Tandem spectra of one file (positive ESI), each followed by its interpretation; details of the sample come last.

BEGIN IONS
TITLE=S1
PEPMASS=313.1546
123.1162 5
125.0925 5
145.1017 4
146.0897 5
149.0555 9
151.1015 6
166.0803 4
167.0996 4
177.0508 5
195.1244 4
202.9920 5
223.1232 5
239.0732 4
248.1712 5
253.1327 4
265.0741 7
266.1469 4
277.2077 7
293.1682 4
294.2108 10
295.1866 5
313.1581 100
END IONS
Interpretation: Neutral losses: C6H10O4 to 167.0996. Low-mass fragments fit 145.1017 C11H13+. It comes off at 4.1 min.

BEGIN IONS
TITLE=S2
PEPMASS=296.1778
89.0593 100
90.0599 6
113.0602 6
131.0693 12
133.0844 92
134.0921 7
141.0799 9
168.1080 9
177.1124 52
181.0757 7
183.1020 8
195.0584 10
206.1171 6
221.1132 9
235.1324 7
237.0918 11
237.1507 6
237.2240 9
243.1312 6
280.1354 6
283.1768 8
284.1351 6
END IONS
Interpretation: Low-mass fragments fit 89.0593 C4H9O2+. Commonly read as 89.0593 (polyethylene glycol unit), though other structures fit. It comes off at 3.1 min.

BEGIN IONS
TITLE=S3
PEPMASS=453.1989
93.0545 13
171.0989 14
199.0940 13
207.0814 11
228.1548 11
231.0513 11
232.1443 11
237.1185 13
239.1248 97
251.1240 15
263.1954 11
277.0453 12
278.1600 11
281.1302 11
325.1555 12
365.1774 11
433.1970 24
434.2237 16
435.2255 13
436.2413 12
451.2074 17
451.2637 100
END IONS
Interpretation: Neutral losses: HF to 433.1970. Low-mass fragments fit 93.0545 C3H9O3+. It comes off at 4.3 min.

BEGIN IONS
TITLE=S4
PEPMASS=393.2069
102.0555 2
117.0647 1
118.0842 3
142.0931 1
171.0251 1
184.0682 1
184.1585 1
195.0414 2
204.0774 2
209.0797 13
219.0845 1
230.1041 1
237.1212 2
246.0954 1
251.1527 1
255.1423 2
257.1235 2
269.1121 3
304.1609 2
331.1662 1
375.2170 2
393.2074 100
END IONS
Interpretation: Low-mass fragments fit 117.0647 C4H9N2O2+, 102.0555 C4H8NO2+. It comes off at 2.6 min.

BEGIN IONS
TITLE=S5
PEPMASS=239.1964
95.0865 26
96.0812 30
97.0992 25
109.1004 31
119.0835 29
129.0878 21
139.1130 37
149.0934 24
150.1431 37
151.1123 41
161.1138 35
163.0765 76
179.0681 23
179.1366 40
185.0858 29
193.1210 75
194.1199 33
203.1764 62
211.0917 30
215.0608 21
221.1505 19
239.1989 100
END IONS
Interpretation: Neutral losses: 2 H2O to 203.1764. It comes off at 5.0 min.

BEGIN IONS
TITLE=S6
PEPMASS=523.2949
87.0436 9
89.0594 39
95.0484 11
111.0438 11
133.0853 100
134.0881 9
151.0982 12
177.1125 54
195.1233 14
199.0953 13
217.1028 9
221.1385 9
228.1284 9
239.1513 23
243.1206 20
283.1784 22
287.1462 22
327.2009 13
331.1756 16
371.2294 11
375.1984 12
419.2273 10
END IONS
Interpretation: Low-mass fragments fit 89.0594 C4H9O2+, 87.0436 C4H7O2+. Commonly read as 89.0594 (polyethylene glycol unit), though other structures fit. It comes off at 3.4 min.

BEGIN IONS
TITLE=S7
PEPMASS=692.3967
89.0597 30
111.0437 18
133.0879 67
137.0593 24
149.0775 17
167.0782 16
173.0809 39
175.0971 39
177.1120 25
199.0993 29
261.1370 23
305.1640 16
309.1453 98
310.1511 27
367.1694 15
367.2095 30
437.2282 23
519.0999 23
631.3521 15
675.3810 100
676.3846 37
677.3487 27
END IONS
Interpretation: Formula candidates: C37H58NO11+ (88% of fragment height). Neutral losses: NH3 to 675.3810. Low-mass fragments fit 89.0597 C4H9O2+. Commonly read as 89.0597 (polyethylene glycol unit), though other structures fit. It comes off at 3.1 min.

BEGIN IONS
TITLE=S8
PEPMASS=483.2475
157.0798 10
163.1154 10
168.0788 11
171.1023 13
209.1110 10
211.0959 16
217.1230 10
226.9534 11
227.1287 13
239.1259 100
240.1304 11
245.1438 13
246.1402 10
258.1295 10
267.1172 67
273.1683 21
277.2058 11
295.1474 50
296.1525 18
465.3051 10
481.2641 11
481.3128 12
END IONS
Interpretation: Ion formula probably C23H40NaO9+. This ion alone may not settle the call. It comes off at 5.3 min.

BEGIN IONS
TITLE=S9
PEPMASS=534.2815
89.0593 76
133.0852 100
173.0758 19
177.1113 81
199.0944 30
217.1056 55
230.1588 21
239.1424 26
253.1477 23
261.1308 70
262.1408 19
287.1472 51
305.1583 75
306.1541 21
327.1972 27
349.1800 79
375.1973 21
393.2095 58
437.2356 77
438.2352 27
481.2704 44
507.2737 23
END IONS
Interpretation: Neutral losses: HCN to 507.2737. Low-mass fragments fit 89.0593 C4H9O2+. Commonly read as 89.0593 (polyethylene glycol unit), though other structures fit. It comes off at 3.4 min.

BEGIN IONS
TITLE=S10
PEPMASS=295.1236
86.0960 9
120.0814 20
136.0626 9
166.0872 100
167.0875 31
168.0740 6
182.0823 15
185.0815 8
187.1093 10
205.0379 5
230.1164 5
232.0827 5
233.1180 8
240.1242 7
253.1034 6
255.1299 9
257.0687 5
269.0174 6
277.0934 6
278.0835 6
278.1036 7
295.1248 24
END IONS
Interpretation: Low-mass fragments fit 120.0814 C8H10N+, 86.0960 C5H12N+. Commonly read as 120.0814 (phenylalanine immonium), though other structures fit. It comes off at 2.2 min.

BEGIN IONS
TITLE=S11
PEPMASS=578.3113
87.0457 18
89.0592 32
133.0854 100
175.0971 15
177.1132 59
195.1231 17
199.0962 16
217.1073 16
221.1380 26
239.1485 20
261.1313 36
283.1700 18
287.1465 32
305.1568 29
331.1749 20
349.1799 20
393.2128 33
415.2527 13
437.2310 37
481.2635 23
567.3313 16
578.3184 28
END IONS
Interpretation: Formula candidates: C27H48NO12+ (92% of fragment height). Low-mass fragments fit 89.0592 C4H9O2+, 87.0457 C4H7O2+. Commonly read as 89.0592 (polyethylene glycol unit), though other structures fit. It comes off at 3.5 min.

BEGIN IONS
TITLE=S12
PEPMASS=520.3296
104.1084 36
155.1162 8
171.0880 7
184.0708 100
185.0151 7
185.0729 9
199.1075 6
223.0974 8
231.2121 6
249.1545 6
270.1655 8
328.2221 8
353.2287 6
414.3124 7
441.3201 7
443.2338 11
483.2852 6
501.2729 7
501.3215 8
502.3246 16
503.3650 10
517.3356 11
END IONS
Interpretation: Neutral losses: H2O to 502.3246. Low-mass fragments fit 104.1084 C5H14NO+. Commonly read as 104.1084 (choline), though other structures fit. It comes off at 5.7 min.

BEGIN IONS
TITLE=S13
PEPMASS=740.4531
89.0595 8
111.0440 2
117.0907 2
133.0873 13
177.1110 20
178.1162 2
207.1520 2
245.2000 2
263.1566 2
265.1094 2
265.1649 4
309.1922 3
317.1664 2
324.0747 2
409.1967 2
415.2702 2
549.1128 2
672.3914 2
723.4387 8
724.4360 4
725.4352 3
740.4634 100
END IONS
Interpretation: Ion formula probably C32H70NO17+. It comes off at 3.3 min.
Fragment ions: 740.4634 precursor | 724.4360 C31H66NO17+ | 723.4387 C32H67O17+ | 309.1922 C14H29O7+ | 265.1649 C12H25O6+ | 265.1094 C14H17O5+ | 177.1110 C8H17O4+ | 133.0873 C6H13O3+ | 117.0907 C6H13O2+ | 111.0440 C6H7O2+ | 89.0595 C4H9O2+

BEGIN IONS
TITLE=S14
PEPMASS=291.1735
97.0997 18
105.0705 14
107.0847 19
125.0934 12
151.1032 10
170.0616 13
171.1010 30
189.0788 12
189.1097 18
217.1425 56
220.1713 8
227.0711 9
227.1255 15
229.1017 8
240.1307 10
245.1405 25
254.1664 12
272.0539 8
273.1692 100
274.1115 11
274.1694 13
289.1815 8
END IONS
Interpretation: Low-mass fragments fit 105.0705 C8H9+, 97.0997 C7H13+. It comes off at 4.1 min.

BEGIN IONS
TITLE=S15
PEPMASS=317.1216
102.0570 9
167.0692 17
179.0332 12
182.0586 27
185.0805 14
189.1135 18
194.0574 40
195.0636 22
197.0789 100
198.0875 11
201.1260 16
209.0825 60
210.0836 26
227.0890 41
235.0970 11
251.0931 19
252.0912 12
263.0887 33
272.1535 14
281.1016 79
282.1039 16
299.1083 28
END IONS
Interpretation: Ion formula probably C14H21O8+. Possibly formed in the source. It comes off at 2.5 min.

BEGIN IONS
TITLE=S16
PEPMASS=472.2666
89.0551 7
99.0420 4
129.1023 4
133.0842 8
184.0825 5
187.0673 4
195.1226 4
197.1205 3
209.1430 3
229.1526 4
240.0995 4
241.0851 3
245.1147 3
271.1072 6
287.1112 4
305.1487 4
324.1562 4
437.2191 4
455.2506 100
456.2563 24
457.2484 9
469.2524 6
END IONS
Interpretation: Ion formula probably C27H38NO6+. This spectrum alone may not be enough to confirm it. Some main peaks are unassigned, so the spectrum may be mixed. It comes off at 2.7 min.

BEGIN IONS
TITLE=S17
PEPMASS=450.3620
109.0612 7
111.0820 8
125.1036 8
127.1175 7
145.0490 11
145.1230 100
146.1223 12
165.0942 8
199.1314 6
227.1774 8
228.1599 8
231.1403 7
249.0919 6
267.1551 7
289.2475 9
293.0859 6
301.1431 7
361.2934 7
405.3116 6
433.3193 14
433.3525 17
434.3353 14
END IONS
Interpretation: Formula candidates: C26H48N3O3+ (55% of fragment height). Low-mass fragments fit 111.0820 C7H11O+. It comes off at 6.3 min.

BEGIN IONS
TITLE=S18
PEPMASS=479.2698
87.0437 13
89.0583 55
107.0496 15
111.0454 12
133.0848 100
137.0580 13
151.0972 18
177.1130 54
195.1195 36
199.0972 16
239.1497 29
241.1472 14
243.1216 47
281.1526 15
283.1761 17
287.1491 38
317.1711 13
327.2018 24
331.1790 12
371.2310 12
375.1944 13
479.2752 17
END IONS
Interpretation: Low-mass fragments fit 89.0583 C4H9O2+, 87.0437 C4H7O2+. Commonly read as 89.0583 (polyethylene glycol unit), though other structures fit. It comes off at 3.3 min.

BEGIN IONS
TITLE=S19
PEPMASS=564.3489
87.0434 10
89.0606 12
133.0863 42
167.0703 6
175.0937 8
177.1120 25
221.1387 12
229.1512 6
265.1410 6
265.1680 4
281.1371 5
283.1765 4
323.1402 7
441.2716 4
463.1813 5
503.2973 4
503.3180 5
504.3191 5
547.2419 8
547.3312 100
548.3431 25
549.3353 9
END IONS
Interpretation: Likely dodecaethylene glycol, OCCOCCOCCOCCOCCOCCOCCOCCOCCOCCOCCOCCO (C24H50O13, [M+NH4]+). It comes off at 3.0 min.
Fragment ions: 547.3312 C24H51O13+ | 283.1765 C12H27O7+ (piece *OCCOCCOCCOCCOCCOCCO) | 281.1371 C15H21O5+ | 221.1387 C10H21O5+ (piece *CCOCCOCCOCCOCCO) | 177.1120 C8H17O4+ (piece *CCOCCOCCOCCO) | 167.0703 C9H11O3+ | 133.0863 C6H13O3+ (piece *CCOCCOCCO) | 89.0606 C4H9O2+ (piece *CCOCCO) | 87.0434 C4H7O2+
Possible structures for C24H50O13 [M+NH4]+ (probability): 0.79 dodecaethylene glycol, OCCOCCOCCOCCOCCOCCOCCOCCOCCOCCOCCOCCO | 0.21 something else

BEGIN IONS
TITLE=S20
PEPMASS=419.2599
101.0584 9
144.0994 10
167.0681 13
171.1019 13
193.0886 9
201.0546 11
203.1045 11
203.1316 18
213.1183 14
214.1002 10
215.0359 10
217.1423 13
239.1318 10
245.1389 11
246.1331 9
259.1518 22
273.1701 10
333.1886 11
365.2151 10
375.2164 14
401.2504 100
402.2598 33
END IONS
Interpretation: Formula candidates: C20H36N4NaO4+ (91% of fragment height). Neutral losses: H2O to 401.2504. It comes off at 4.9 min.

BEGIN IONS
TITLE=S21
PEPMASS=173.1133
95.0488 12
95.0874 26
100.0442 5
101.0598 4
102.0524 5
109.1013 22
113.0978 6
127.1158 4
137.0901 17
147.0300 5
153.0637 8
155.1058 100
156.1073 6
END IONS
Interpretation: Low-mass fragments fit 95.0874 C7H11+. It comes off at 3.8 min.

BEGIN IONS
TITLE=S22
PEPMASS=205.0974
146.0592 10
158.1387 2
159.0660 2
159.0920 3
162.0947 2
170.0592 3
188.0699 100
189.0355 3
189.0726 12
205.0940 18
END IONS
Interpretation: [M+H]+ of C11H12N2O2; a weak lead is Tryptophan, NC(Cc1c[nH]c2ccccc12)C(=O)O or something close to it. It comes off at 1.0 min.
Fragment ions: 188.0699 C11H10NO2+ | 146.0592 C9H8NO+
Possible structures for C11H12N2O2 [M+H]+ (probability): 0.39 Tryptophan, NC(Cc1c[nH]c2ccccc12)C(=O)O | 0.61 something else

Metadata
Species: Mus musculus
Mass spectrometer: maXis
Preparation in this study: Mouse samples and SA113 culture extracts (EtOAc/CHCl3 or MeOH) analysed by LC-MS on a maXis qTOF instrument.
Run details: group: G2
Dataset: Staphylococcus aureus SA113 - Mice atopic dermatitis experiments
Tags: atopic dermatitis, Staphylococcus aureus
